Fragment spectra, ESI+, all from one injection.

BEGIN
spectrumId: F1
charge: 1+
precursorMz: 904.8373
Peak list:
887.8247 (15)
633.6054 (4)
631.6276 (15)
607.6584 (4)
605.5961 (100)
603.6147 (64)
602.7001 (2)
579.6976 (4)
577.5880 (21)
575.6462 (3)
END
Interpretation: The ion is C57H110NO6+. This scan alone may not settle the call. Retention 1727 s.

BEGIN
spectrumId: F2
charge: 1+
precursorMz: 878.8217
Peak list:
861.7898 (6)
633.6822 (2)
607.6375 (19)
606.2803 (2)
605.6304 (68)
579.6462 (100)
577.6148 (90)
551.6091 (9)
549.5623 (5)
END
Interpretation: Ion formula probably C55H108NO6+. This scan alone may not settle the call. Retention 1731 s.

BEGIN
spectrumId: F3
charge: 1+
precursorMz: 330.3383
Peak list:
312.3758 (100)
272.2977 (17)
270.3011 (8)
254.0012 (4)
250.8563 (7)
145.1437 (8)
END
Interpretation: The ion is C20H44NO2+. Much of the strong signal is not assigned to this ion. Retention 1728 s.

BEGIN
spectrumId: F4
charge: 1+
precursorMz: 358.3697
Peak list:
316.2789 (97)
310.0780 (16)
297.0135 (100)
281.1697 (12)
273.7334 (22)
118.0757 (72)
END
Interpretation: Ion formula probably C22H48NO2+. Much of the strong signal is not assigned to this ion. Retention 1728 s.

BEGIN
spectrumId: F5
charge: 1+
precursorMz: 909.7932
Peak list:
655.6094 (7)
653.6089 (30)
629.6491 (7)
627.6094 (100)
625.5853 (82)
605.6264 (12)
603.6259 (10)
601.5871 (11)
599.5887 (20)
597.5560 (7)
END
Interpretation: Likely formula C57H106O6 ([M+Na]+, ion C57H106NaO6+). Likely class: Glycerolipids. This scan alone may not settle the call. Estimated probability 0.92. Retention 1729 s.
Peak assignments: 653.6089: C41H81O5+; 605.6264: C41H81O2+

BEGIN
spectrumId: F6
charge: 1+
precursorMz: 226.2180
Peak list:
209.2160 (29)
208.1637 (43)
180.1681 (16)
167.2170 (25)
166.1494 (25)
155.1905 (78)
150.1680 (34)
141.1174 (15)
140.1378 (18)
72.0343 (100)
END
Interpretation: Ion formula probably C14H28NO+. This scan alone may not settle the call. Much of the strong signal is not assigned to this ion. Retention 1730 s.

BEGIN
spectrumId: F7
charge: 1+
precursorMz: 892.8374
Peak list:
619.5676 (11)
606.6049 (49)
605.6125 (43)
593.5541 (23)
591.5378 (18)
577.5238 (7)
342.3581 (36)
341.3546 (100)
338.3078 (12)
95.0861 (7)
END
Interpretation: The ion is C56H110NO6+. Retention 1731 s.

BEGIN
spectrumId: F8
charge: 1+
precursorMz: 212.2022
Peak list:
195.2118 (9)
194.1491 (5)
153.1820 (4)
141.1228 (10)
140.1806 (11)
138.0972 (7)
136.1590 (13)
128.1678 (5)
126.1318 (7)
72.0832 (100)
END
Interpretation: Ion formula probably C13H26NO+. Much of the strong signal is not assigned to this ion. Retention 1729 s.

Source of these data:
Species: Homo sapiens
Mass spectrometer: LTQ Orbitrap Velos
Preparation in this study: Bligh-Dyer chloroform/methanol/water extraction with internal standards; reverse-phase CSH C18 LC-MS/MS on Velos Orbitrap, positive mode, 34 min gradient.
Sample metadata: time: 48 h; strain: HEK293T; material: cells; treatment: viral protein NSP2 plasmid
Project: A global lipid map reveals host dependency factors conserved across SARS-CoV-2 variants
